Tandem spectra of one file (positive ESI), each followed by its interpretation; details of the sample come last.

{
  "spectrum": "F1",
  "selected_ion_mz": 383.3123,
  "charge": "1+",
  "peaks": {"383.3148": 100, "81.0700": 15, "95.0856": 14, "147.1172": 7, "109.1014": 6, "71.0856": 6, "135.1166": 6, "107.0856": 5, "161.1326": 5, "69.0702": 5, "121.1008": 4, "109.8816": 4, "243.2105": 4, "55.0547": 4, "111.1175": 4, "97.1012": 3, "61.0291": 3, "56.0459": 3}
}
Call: Low-mass fragments fit 161.1326 C12H17+, 147.1172 C11H15+, 135.1166 C10H15+, 121.1008 C9H13+, 111.1175 C8H15+, 109.1014 C8H13+, 107.0856 C8H11+, 97.1012 C7H13+, 95.0856 C7H11+, 81.0700 C6H9+, 71.0856 C5H11+, 69.0702 C5H9+, 61.0291 C2H5O2+, 55.0547 C4H7+. Eluted at 8.4 min.

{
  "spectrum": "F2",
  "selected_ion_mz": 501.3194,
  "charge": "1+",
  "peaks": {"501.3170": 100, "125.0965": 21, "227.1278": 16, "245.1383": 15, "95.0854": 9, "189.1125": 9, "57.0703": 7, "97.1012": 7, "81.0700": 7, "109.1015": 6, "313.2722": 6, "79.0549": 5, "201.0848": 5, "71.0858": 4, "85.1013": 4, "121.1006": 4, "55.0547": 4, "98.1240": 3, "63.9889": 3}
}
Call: Formula candidates: C30H45O6+, score 0.40. Low-mass fragments fit 125.0965 C8H13O+, 121.1006 C9H13+, 109.1015 C8H13+, 97.1012 C7H13+, 95.0854 C7H11+, 85.1013 C6H13+, 81.0700 C6H9+, 79.0549 C6H7+, 71.0858 C5H11+, 57.0703 C4H9+, 55.0547 C4H7+. Eluted at 8.5 min.

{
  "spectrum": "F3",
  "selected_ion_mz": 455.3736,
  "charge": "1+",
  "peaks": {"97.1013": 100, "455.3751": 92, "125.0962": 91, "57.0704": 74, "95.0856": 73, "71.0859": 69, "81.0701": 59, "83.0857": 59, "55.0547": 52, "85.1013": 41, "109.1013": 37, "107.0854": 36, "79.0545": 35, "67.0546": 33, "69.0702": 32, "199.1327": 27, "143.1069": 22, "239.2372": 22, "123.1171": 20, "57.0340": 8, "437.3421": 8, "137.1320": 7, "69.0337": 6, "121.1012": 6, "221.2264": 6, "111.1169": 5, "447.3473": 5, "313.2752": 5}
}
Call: Ion formula probably C27H51O5+. Likely class: Glycerolipids. Eluted at 8.5 min.
Peaks: 55.0547 C4H7+; 57.0340 C3H5O+; 57.0704 C4H9+; 67.0546 C5H7+; 69.0337 C4H5O+; 69.0702 C5H9+; 71.0859 C5H11+; 79.0545 C6H7+; 81.0701 C6H9+; 83.0857 C6H11+; 85.1013 C6H13+; 95.0856 C7H11+; 97.1013 C7H13+; 107.0854 C8H11+; 109.1013 C8H13+; 111.1169 C8H15+; 121.1012 C9H13+; 123.1171 C9H15+; 125.0962 C8H13O+; 137.1320 C10H17+; 143.1069 C8H15O2+; 199.1327 C11H19O3+; 221.2264 C16H29+; 239.2372 C16H31O+; 313.2752 C19H37O3+; 455.3751 C27H51O5+ (precursor)

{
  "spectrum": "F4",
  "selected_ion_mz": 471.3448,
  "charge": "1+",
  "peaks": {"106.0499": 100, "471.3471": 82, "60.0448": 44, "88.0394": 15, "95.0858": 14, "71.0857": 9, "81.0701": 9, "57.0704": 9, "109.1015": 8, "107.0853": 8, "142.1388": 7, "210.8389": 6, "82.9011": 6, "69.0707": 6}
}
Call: Ion formula probably C30H47O4+. A better scan would help confirm this. Much of the strong signal is not assigned to this ion. Eluted at 8.5 min.

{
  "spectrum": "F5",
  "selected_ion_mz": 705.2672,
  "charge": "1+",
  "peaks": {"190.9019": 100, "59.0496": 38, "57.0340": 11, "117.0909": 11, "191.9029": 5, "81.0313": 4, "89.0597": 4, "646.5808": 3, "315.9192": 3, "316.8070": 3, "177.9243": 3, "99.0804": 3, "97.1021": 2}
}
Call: Low-mass fragments fit 117.0909 C6H13O2+, 59.0496 C3H7O+, 57.0340 C3H5O+. Eluted at 8.6 min.

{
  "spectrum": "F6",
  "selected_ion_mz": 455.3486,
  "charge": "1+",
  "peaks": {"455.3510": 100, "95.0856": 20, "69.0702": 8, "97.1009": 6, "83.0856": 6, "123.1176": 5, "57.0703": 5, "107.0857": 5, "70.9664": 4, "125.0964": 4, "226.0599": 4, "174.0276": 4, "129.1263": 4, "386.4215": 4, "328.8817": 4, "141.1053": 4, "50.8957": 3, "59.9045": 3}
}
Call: Ion C28H48NaO3+, likely [M+Na]+ of C28H48O3; structure open. This ion alone may not settle the call. Eluted at 8.8 min.
Peaks: 57.0703 C4H9+; 69.0702 C5H9+; 83.0856 C6H11+; 95.0856 C7H11+; 97.1009 C7H13+; 107.0857 C8H11+; 123.1176 C9H15+; 125.0964 C8H13O+; 455.3510 C28H48NaO3+ (precursor)

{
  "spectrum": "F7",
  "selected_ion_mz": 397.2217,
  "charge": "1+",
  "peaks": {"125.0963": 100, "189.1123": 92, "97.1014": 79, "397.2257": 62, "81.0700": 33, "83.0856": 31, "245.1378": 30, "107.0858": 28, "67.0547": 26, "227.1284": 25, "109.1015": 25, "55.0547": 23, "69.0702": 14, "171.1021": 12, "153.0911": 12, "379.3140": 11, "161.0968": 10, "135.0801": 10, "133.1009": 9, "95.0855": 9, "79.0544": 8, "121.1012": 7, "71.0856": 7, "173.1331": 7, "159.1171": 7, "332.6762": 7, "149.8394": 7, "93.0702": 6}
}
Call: Formula candidates: C21H33O7+, score 0.80. Assuming C21H33O7+: fragment formulas: 245.1378 C12H21O5+, 227.1284 C12H19O4+, 189.1123 C9H17O4+, 173.1331 C13H17+, 171.1021 C9H15O3+, 161.0968 C11H13O+, 159.1171 C12H15+, 153.0911 C9H13O2+, 135.0801 C9H11O+, 133.1009 C10H13+, 125.0963 C8H13O+, 121.1012 C9H13+, 109.1015 C8H13+, 107.0858 C8H11+, 97.1014 C7H13+, 95.0855 C7H11+, 93.0702 C7H9+, 83.0856 C6H11+, 81.0700 C6H9+, 79.0544 C6H7+, 71.0856 C5H11+, 69.0702 C5H9+, 67.0547 C5H7+, 55.0547 C4H7+. Eluted at 8.9 min.

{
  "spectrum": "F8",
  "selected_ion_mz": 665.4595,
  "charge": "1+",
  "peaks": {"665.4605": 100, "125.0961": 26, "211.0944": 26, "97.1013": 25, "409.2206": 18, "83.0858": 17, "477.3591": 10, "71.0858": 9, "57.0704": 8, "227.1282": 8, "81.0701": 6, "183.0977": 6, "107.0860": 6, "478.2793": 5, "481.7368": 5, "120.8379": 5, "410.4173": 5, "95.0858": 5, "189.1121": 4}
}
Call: Ion formula probably C36H66NaO9+. Eluted at 9.0 min.
Peaks: 57.0704 C4H9+; 71.0858 C5H11+; 81.0701 C6H9+; 83.0858 C6H11+; 95.0858 C7H11+; 97.1013 C7H13+; 107.0860 C8H11+; 125.0961 C8H13O+; 189.1121 C9H17O4+; 211.0944 C9H16NaO4+; 227.1282 C12H19O4+; 409.2206 C20H34NaO7+; 477.3591 C29H49O5+; 665.4605 C36H66NaO9+ (precursor)

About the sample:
MS platform: Q Exactive
Run type: blank
Method: C18 RP-UHPLC Q Exactive positive
Data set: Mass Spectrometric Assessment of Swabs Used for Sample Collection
